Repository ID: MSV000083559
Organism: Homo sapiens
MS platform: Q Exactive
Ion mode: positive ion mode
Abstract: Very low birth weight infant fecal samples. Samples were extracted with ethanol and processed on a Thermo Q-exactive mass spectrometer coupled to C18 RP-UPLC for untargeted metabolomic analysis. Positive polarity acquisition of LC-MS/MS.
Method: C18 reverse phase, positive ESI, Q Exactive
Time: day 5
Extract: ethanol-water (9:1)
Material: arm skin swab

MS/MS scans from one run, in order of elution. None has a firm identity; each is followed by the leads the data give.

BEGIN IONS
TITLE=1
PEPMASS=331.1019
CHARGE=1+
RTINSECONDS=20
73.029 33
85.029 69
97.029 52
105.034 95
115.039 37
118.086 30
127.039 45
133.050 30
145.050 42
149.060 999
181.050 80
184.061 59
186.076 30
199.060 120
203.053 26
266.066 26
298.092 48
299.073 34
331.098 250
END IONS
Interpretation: Losses from the precursor: C5H8O4 to 199.060. Small ions: 97.029 C5H5O2+, 85.029 C4H5O2+. Formula: undetermined. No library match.

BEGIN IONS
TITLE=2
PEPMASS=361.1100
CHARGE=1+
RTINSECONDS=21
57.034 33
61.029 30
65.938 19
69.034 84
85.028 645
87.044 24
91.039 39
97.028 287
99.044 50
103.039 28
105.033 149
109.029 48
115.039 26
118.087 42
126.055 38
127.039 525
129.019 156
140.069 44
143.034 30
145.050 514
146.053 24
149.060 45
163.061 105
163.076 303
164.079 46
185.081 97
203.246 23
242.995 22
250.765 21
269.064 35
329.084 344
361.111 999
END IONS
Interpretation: Tentative composition C13H22NaO10+. This ion alone may not settle the call. Estimated probability 0.57.
Assigned peaks: 57.034 C3H5O+; 61.029 C2H5O2+; 69.034 C4H5O+; 85.028 C4H5O2+; 91.039 C3H7O3+; 97.028 C5H5O2+; 99.044 C5H7O2+; 103.039 C4H7O3+; 105.033 C7H5O+; 109.029 C6H5O2+; 127.039 C6H7O3+; 129.019 C5H5O4+; 143.034 C6H7O4+; 145.050 C6H9O4+; 149.060 C9H9O2+; 163.061 C6H11O5+; 163.076 C10H11O2+; 185.081 C9H13O4+; 269.064 C10H14NaO7+ loss of C3H8O3; 329.084 C12H18NaO9+ loss of CH4O; 361.111 C13H22NaO10+ precursor

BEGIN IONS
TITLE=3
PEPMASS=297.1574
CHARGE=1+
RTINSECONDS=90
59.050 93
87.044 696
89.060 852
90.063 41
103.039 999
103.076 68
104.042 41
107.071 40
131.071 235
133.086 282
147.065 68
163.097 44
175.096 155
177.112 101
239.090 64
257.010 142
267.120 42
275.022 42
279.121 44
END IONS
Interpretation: Reads as magnesium adduct ion (MgC17H23NO2+). Estimated probability 0.78.

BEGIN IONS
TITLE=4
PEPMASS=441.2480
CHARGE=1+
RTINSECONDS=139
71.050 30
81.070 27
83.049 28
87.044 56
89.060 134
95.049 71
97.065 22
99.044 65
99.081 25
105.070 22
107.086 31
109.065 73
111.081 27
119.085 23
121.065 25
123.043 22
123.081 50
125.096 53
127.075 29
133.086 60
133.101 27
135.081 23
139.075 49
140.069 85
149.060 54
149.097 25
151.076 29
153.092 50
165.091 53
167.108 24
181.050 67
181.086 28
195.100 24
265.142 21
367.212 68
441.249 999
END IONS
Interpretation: Small ions: 153.092 C9H13O2+, 149.097 C10H13O+, 135.081 C9H11O+, 133.101 C10H13+, 133.086 C6H13O3+, 125.096 C8H13O+, 123.081 C8H11O+, 121.065 C8H9O+, 119.085 C9H11+, 109.065 C7H9O+, 107.086 C8H11+, 105.070 C8H9+, 99.081 C6H11O+, 99.044 C5H7O2+, 97.065 C6H9O+, 95.049 C6H7O+, 89.060 C4H9O2+, 87.044 C4H7O2+, 83.049 C5H7O+, 81.070 C6H9+, 71.050 C4H7O+. Often a marker: 133.086 (polyethylene glycol unit), 89.060 (polyethylene glycol unit); isomers are possible. Formula: undetermined. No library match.

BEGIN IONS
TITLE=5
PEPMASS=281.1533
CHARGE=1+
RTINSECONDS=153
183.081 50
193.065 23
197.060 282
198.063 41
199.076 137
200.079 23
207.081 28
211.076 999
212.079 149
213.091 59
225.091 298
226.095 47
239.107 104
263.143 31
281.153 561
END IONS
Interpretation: Ion C19H21O2+, likely [M+H]+ of C19H20O2; structure open. Estimated probability 0.80.
Chance of each structure for C19H20O2 [M+H]+: 0.07 Oc1ccc2cc1-c1cc(ccc1O)CCCC=CCC2 (in silico); 0.04 Oc1ccc2cc1Oc1ccc(cc1)CCCC=CCC2; 0.89 other
Assigned peaks: 183.081 C13H11O+ loss of C6H10O; 197.060 C13H9O2+ loss of C6H12; 199.076 C13H11O2+ loss of C6H10; 211.076 C14H11O2+ loss of C5H10; 213.091 C14H13O2+ loss of C5H8; 225.091 C15H13O2+ loss of C4H8; 239.107 C16H15O2+ loss of C3H6; 281.153 C19H21O2+ precursor

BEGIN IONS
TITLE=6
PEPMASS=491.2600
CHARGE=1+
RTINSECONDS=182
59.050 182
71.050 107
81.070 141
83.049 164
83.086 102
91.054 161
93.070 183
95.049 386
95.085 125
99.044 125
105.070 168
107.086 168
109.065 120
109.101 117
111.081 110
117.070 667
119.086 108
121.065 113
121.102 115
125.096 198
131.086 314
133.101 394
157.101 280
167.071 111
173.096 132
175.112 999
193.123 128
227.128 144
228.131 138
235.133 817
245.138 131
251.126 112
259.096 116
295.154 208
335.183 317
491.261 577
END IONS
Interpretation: Ion C25H40NaO8+, likely [M+Na]+ of C25H40O8; structure open. This scan alone may not settle the call. Estimated probability 0.72.
Assigned peaks: 59.050 C3H7O+; 71.050 C4H7O+; 81.070 C6H9+; 83.049 C5H7O+; 83.086 C6H11+; 91.054 C7H7+; 93.070 C7H9+; 95.049 C6H7O+; 95.085 C7H11+; 99.044 C5H7O2+; 105.070 C8H9+; 107.086 C8H11+; 109.065 C7H9O+; 109.101 C8H13+; 111.081 C7H11O+; 117.070 C9H9+; 119.086 C9H11+; 121.065 C8H9O+; 125.096 C8H13O+; 131.086 C10H11+; 133.101 C10H13+; 157.101 C12H13+; 167.071 C9H11O3+; 173.096 C12H13O+; 175.112 C12H15O+; 193.123 C12H17O2+; 227.128 C12H19O4+; 235.133 C14H19O3+; 245.138 C12H21O5+; 251.126 C12H20NaO4+; 259.096 C15H15O4+; 295.154 C16H23O5+; 335.183 C17H28NaO5+; 491.261 C25H40NaO8+ precursor

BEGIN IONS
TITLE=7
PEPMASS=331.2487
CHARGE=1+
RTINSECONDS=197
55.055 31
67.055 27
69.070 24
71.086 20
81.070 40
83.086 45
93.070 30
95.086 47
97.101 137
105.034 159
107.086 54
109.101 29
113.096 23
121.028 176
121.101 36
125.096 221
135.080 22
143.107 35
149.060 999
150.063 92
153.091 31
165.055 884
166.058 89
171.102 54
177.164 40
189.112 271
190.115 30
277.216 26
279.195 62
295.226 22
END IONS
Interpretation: Ion C18H35O5+, likely [M+H]+ of C18H34O5; structure open. Estimated probability 0.75.
Assigned peaks: 81.070 C6H9+; 83.086 C6H11+; 95.086 C7H11+; 97.101 C7H13+; 105.034 C7H5O+; 107.086 C8H11+; 121.028 C7H5O2+; 125.096 C8H13O+; 149.060 C9H9O2+; 171.102 C9H15O3+; 177.164 C13H21+; 189.112 C9H17O4+; 279.195 C17H27O3+ loss of CH8O2

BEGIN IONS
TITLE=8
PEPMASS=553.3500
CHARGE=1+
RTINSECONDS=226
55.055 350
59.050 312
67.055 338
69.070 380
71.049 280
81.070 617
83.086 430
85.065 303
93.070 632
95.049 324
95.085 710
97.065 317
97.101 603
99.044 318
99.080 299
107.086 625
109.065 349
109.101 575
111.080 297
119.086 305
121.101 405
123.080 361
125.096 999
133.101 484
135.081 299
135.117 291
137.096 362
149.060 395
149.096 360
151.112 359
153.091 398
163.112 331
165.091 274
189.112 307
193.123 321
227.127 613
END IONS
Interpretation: Ion C34H49O6+, likely [2M+H]+ of C17H24O3; structure open. This ion alone may not settle the call. Estimated probability 0.76.
Assigned peaks: 55.055 C4H7+; 59.050 C3H7O+; 67.055 C5H7+; 69.070 C5H9+; 71.049 C4H7O+; 81.070 C6H9+; 83.086 C6H11+; 85.065 C5H9O+; 93.070 C7H9+; 95.049 C6H7O+; 95.085 C7H11+; 97.065 C6H9O+; 97.101 C7H13+; 99.044 C5H7O2+; 99.080 C6H11O+; 107.086 C8H11+; 109.065 C7H9O+; 109.101 C8H13+; 111.080 C7H11O+; 119.086 C9H11+; 123.080 C8H11O+; 125.096 C8H13O+; 133.101 C10H13+; 135.081 C9H11O+; 135.117 C10H15+; 137.096 C9H13O+; 149.060 C9H9O2+; 149.096 C10H13O+; 151.112 C10H15O+; 153.091 C9H13O2+; 163.112 C11H15O+; 165.091 C10H13O2+; 189.112 C9H17O4+; 193.123 C12H17O2+; 227.127 C12H19O4+

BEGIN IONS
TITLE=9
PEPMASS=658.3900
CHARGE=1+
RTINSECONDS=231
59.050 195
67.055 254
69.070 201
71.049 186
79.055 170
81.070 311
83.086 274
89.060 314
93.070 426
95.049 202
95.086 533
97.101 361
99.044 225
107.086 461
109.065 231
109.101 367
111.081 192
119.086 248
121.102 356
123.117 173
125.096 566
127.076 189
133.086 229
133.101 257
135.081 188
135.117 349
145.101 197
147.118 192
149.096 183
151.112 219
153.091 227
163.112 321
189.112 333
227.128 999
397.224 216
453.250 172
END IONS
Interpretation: Small ions: 163.112 C11H15O+, 151.112 C10H15O+, 147.118 C11H15+, 145.101 C11H13+, 135.117 C10H15+, 133.101 C10H13+, 133.086 C6H13O3+, 127.076 C7H11O2+, 123.117 C9H15+, 119.086 C9H11+, 111.081 C7H11O+, 109.101 C8H13+, 109.065 C7H9O+, 107.086 C8H11+, 99.044 C5H7O2+, 97.101 C7H13+, 95.086 C7H11+, 95.049 C6H7O+, 93.070 C7H9+, 89.060 C4H9O2+, 83.086 C6H11+, 81.070 C6H9+, 79.055 C6H7+, 71.049 C4H7O+, 69.070 C5H9+, 67.055 C5H7+, 59.050 C3H7O+. Often a marker: 133.086 (polyethylene glycol unit), 89.060 (polyethylene glycol unit); isomers are possible. Formula: undetermined. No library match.

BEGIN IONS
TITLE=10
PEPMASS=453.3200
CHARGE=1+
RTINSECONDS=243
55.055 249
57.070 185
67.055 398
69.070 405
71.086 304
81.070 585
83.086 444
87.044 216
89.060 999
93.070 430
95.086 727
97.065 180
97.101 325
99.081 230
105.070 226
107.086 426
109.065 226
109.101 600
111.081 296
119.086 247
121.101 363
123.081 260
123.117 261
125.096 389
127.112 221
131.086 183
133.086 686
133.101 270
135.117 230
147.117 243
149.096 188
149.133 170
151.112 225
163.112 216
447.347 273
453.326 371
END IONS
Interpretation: Tentative formulas, best first: C26H45O6+, score 0.71. If C26H45O6+: fragment formulas: 163.112 C11H15O+, 151.112 C10H15O+, 149.133 C11H17+, 149.096 C10H13O+, 147.117 C11H15+, 135.117 C10H15+, 133.101 C10H13+, 131.086 C10H11+, 127.112 C8H15O+, 125.096 C8H13O+, 123.117 C9H15+, 123.081 C8H11O+, 119.086 C9H11+, 111.081 C7H11O+, 109.101 C8H13+, 109.065 C7H9O+, 107.086 C8H11+, 105.070 C8H9+, 99.081 C6H11O+, 97.101 C7H13+, 97.065 C6H9O+, 95.086 C7H11+, 93.070 C7H9+, 87.044 C4H7O2+, 83.086 C6H11+, 81.070 C6H9+, 71.086 C5H11+, 69.070 C5H9+, 67.055 C5H7+, 57.070 C4H9+, 55.055 C4H7+. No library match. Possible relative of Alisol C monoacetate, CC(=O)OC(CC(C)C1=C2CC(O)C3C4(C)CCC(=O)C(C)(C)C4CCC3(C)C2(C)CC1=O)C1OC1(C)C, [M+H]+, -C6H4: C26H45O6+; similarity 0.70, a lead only.

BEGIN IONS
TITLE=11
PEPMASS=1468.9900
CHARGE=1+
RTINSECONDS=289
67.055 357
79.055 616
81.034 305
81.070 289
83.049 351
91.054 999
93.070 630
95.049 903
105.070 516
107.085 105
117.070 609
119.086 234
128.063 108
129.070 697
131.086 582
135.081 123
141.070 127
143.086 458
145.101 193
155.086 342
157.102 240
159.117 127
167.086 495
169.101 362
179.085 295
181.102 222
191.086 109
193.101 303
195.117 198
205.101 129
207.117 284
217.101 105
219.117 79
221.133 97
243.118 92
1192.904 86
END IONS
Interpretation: Small ions: 169.101 C13H13+, 159.117 C12H15+, 157.102 C12H13+, 155.086 C12H11+, 145.101 C11H13+, 143.086 C11H11+, 141.070 C11H9+, 131.086 C10H11+, 129.070 C10H9+, 119.086 C9H11+, 117.070 C9H9+, 107.085 C8H11+, 105.070 C8H9+, 93.070 C7H9+, 91.054 C7H7+, 81.070 C6H9+, 81.034 C5H5O+, 79.055 C6H7+, 67.055 C5H7+. Often a marker: 91.054 (benzyl or tropylium); isomers are possible. Formula: undetermined. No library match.

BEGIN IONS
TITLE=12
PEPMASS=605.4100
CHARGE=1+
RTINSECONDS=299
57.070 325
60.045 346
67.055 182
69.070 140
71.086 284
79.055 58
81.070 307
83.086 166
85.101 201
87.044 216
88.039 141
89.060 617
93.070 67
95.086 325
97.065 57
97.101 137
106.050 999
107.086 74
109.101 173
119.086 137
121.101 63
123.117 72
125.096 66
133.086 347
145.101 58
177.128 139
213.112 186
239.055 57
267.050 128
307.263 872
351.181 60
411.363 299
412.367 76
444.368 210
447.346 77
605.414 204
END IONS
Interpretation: Small ions: 145.101 C11H13+, 123.117 C9H15+, 119.086 C9H11+, 109.101 C8H13+, 107.086 C8H11+, 106.050 C3H8NO3+, 97.101 C7H13+, 95.086 C7H11+, 93.070 C7H9+, 89.060 C4H9O2+, 88.039 C3H6NO2+, 87.044 C4H7O2+, 85.101 C6H13+, 83.086 C6H11+, 81.070 C6H9+, 79.055 C6H7+, 71.086 C5H11+, 69.070 C5H9+, 67.055 C5H7+, 60.045 C2H6NO+, 57.070 C4H9+. Often a marker: 89.060 (polyethylene glycol unit); isomers are possible. Formula: undetermined. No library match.

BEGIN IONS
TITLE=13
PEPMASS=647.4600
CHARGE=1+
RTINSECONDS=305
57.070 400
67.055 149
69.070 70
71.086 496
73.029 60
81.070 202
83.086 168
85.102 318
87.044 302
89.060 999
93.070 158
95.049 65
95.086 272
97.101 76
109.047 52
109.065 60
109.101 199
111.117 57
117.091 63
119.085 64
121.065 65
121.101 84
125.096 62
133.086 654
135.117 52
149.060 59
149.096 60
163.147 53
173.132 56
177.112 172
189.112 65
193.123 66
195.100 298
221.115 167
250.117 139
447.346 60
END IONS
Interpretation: Small ions: 173.132 C13H17+, 135.117 C10H15+, 119.085 C9H11+, 117.091 C6H13O2+, 111.117 C8H15+, 109.101 C8H13+, 109.065 C7H9O+, 97.101 C7H13+, 95.086 C7H11+, 93.070 C7H9+, 89.060 C4H9O2+, 87.044 C4H7O2+, 85.102 C6H13+, 83.086 C6H11+, 81.070 C6H9+, 73.029 C3H5O2+, 71.086 C5H11+, 69.070 C5H9+, 67.055 C5H7+, 57.070 C4H9+. Often a marker: 89.060 (polyethylene glycol unit); isomers are possible. Formula: undetermined. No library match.

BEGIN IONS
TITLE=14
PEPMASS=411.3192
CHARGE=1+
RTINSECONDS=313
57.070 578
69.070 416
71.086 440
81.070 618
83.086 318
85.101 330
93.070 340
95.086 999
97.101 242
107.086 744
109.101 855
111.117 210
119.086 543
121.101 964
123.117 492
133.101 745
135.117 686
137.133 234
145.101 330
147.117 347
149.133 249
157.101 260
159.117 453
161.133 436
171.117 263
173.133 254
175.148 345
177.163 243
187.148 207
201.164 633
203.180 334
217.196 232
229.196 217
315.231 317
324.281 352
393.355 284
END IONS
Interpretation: Small ions: 173.133 C13H17+, 171.117 C13H15+, 161.133 C12H17+, 159.117 C12H15+, 157.101 C12H13+, 149.133 C11H17+, 147.117 C11H15+, 145.101 C11H13+, 137.133 C10H17+, 135.117 C10H15+, 133.101 C10H13+, 123.117 C9H15+, 119.086 C9H11+, 111.117 C8H15+, 109.101 C8H13+, 107.086 C8H11+, 97.101 C7H13+, 95.086 C7H11+, 93.070 C7H9+, 85.101 C6H13+, 83.086 C6H11+, 81.070 C6H9+, 71.086 C5H11+, 69.070 C5H9+, 57.070 C4H9+. Formula: undetermined. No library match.

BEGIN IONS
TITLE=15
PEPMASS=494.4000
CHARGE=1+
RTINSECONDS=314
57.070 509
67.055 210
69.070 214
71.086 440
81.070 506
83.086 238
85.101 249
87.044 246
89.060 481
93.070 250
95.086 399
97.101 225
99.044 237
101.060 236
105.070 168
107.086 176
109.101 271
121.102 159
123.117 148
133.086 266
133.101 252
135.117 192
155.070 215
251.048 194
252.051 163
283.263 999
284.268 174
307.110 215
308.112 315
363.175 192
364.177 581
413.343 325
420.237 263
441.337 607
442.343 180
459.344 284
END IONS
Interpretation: Small ions: 135.117 C10H15+, 133.101 C10H13+, 123.117 C9H15+, 109.101 C8H13+, 107.086 C8H11+, 105.070 C8H9+, 97.101 C7H13+, 95.086 C7H11+, 93.070 C7H9+, 89.060 C4H9O2+, 87.044 C4H7O2+, 85.101 C6H13+, 83.086 C6H11+, 81.070 C6H9+, 71.086 C5H11+, 69.070 C5H9+, 67.055 C5H7+, 57.070 C4H9+. Often a marker: 89.060 (polyethylene glycol unit); isomers are possible. Formula: undetermined. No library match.

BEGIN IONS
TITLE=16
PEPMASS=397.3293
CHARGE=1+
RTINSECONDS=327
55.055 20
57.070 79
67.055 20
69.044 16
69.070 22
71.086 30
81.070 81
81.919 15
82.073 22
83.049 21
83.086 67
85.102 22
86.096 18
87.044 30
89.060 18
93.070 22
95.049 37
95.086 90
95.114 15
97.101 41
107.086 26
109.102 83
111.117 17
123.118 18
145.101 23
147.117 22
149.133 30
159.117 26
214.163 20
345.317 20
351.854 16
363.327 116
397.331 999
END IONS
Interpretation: Small ions: 159.117 C12H15+, 149.133 C11H17+, 147.117 C11H15+, 145.101 C11H13+, 123.118 C9H15+, 111.117 C8H15+, 109.102 C8H13+, 107.086 C8H11+, 97.101 C7H13+, 95.086 C7H11+, 95.049 C6H7O+, 93.070 C7H9+, 89.060 C4H9O2+, 87.044 C4H7O2+, 86.096 C5H12N+, 85.102 C6H13+, 83.086 C6H11+, 81.070 C6H9+, 71.086 C5H11+, 69.070 C5H9+, 67.055 C5H7+, 57.070 C4H9+, 55.055 C4H7+. Often a marker: 89.060 (polyethylene glycol unit), 86.096 (leucine or isoleucine immonium); isomers are possible. Formula: undetermined. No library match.
